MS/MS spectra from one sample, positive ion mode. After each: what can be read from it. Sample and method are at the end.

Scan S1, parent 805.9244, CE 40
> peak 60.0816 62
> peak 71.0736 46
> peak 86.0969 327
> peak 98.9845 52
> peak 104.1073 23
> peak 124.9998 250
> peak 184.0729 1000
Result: By mass alone: 86.0969 C5H12N+, 60.0816 C3H10N+. Formula: undetermined. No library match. The spectrum may be mixed. Elutes at 380 s.

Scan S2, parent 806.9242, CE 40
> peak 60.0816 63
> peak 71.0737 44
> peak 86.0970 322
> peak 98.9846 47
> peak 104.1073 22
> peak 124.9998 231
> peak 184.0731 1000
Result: By mass alone: 86.0970 C5H12N+, 60.0816 C3H10N+. Formula: undetermined. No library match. The spectrum may be mixed. Elutes at 380 s.

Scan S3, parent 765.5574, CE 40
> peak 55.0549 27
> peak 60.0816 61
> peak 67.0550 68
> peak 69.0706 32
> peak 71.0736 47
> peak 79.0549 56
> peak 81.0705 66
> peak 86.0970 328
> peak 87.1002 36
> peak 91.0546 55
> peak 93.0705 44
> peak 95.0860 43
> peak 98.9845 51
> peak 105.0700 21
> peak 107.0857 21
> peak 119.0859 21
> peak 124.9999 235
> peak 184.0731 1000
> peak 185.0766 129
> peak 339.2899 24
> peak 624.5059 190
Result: By mass alone: 91.0546 C7H7+, 86.0970 C5H12N+, 81.0705 C6H9+, 79.0549 C6H7+, 67.0550 C5H7+, 60.0816 C3H10N+. Formula: undetermined. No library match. The spectrum may be mixed. Elutes at 382 s.

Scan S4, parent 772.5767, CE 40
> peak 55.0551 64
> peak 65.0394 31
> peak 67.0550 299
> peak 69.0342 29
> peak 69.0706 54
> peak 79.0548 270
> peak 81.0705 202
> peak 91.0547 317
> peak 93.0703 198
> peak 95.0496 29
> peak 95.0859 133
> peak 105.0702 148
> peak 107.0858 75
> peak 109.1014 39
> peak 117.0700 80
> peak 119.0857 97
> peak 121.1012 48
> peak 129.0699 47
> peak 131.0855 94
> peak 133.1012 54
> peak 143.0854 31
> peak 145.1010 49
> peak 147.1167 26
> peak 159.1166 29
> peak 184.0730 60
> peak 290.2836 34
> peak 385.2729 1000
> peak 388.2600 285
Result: By mass alone: 133.1012 C10H13+, 131.0855 C10H11+, 119.0857 C9H11+, 117.0700 C9H9+, 107.0858 C8H11+, 105.0702 C8H9+, 95.0859 C7H11+, 93.0703 C7H9+, 91.0547 C7H7+, 81.0705 C6H9+, 79.0548 C6H7+, 69.0706 C5H9+, 67.0550 C5H7+, 55.0551 C4H7+. Formula: undetermined. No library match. The spectrum may be mixed. Elutes at 382 s.

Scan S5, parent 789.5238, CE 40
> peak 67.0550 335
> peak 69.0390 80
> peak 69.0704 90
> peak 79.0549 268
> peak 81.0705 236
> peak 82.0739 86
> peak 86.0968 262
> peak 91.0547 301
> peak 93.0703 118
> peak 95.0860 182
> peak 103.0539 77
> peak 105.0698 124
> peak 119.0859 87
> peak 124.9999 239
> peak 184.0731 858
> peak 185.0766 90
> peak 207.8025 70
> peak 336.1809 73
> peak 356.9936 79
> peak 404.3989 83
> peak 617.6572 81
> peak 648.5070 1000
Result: The ion is C45H75NO8P+. Likely class: Glycerophospholipids. The selected precursor is its M+1 isotope peak. Elutes at 384 s.

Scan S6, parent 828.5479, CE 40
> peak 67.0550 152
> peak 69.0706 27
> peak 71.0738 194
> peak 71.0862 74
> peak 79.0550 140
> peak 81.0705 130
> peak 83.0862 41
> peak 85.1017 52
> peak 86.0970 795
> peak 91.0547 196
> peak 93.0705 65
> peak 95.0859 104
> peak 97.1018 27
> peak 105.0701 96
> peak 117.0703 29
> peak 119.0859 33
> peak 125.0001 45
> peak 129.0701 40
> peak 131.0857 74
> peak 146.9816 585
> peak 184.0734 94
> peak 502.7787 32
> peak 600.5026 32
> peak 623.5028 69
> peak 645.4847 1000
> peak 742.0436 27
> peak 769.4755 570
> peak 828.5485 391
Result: Ion C46H80NNaO8P+, likely [M+Na]+ of C46H80NO8P; structure open. Likely class: Glycerophospholipids. Elutes at 381 s.
Peak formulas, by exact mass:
m/z 828.5485 C46H80NNaO8P+ precursor
m/z 769.4755 C43H71NaO8P+ (C3H9N lost)
m/z 146.9816 C2H5NaO4P+
m/z 131.0857 C10H11+
m/z 129.0701 C10H9+
m/z 105.0701 C8H9+
m/z 95.0859 C7H11+
m/z 93.0705 C7H9+
m/z 91.0547 C7H7+
m/z 86.0970 C5H12N+
m/z 85.1017 C6H13+
m/z 83.0862 C6H11+
m/z 81.0705 C6H9+
m/z 79.0550 C6H7+
m/z 71.0862 C5H11+
m/z 67.0550 C5H7+

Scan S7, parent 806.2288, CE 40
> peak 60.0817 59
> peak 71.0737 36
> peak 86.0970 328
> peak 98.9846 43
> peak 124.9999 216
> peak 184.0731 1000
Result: By mass alone: 86.0970 C5H12N+, 60.0817 C3H10N+. Formula: undetermined. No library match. The spectrum may be mixed. Elutes at 382 s.

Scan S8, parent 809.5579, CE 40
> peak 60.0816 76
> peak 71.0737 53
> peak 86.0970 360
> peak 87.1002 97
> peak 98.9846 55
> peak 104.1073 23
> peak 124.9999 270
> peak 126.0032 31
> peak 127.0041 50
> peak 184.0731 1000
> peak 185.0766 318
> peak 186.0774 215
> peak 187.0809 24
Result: By mass alone: 86.0970 C5H12N+, 60.0816 C3H10N+. Formula: undetermined. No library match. The spectrum may be mixed. Elutes at 379 s.

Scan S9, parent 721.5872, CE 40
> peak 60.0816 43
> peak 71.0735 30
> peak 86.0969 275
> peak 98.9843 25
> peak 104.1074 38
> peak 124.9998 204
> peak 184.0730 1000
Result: By mass alone: 86.0969 C5H12N+. Tentative formulas, best first: C39H82N2O7P+ (score 0.22, explains 100%). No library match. Elutes at 384 s.

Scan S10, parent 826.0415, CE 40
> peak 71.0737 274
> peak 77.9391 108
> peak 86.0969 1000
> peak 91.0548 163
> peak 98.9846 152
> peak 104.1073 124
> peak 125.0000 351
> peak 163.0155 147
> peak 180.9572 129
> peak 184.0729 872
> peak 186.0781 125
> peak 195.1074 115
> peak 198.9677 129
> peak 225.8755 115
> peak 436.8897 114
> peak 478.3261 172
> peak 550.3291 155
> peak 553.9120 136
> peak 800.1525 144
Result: By mass alone: 104.1073 C5H14NO+, 91.0548 C7H7+, 86.0969 C5H12N+. Formula: undetermined. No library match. Elutes at 384 s.

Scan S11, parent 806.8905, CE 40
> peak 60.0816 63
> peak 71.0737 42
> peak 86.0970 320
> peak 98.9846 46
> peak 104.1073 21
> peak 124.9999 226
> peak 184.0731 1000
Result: By mass alone: 86.0970 C5H12N+, 60.0816 C3H10N+. Formula: undetermined. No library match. The spectrum may be mixed. Elutes at 382 s.

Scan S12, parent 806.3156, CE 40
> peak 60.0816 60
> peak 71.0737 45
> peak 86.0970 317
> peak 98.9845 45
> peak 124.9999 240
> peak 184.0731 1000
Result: By mass alone: 86.0970 C5H12N+, 60.0816 C3H10N+. Formula: undetermined. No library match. The spectrum may be mixed. Elutes at 380 s.

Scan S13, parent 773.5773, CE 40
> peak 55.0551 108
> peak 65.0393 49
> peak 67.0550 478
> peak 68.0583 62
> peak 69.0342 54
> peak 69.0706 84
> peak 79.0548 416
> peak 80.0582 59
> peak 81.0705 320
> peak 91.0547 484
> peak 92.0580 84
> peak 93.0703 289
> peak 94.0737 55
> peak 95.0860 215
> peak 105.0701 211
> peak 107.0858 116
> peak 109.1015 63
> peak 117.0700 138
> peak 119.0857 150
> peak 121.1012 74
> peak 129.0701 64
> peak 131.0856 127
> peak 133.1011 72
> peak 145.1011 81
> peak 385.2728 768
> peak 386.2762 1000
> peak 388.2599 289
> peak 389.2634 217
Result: Tentative composition C40H83N2NaO8P+. This ion alone may not settle the call. The spectrum may be mixed. Elutes at 384 s.
Peak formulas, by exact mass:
m/z 145.1011 C11H13+
m/z 133.1011 C10H13+
m/z 131.0856 C10H11+
m/z 129.0701 C10H9+
m/z 121.1012 C9H13+
m/z 119.0857 C9H11+
m/z 117.0700 C9H9+
m/z 109.1015 C8H13+
m/z 107.0858 C8H11+
m/z 105.0701 C8H9+
m/z 95.0860 C7H11+
m/z 93.0703 C7H9+
m/z 91.0547 C7H7+
m/z 81.0705 C6H9+
m/z 79.0548 C6H7+
m/z 69.0706 C5H9+
m/z 69.0342 C4H5O+
m/z 67.0550 C5H7+
m/z 65.0393 C5H5+
m/z 55.0551 C4H7+

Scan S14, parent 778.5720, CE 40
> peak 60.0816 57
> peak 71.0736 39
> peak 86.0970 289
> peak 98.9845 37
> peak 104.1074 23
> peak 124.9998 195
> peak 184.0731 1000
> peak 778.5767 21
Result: Tentative composition C45H81NO7P+. Elutes at 383 s.
Peak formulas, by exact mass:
m/z 778.5767 C45H81NO7P+ precursor
m/z 124.9998 C2H6O4P+
m/z 86.0970 C5H12N+
m/z 60.0816 C3H10N+

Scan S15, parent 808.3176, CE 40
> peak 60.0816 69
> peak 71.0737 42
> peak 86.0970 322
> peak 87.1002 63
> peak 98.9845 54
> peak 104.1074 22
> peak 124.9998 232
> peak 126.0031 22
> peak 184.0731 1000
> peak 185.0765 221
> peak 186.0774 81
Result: By mass alone: 86.0970 C5H12N+, 60.0816 C3H10N+. Formula: undetermined. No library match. The spectrum may be mixed. Elutes at 379 s.

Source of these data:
Organism: Mus musculus
Acquired on: Thermo Q Exactive Plus Orbitrap
Study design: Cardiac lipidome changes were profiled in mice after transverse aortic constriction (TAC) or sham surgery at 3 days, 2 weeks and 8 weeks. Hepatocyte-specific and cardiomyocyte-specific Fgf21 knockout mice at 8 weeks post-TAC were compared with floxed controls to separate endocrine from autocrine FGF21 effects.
Treatment: transverse aortic constriction
Method: positive ion mode, reversed phase C18
Material: heart
Time: 2 weeks post-surgery
Genotype: Fgf21 floxed control (wild type)
Data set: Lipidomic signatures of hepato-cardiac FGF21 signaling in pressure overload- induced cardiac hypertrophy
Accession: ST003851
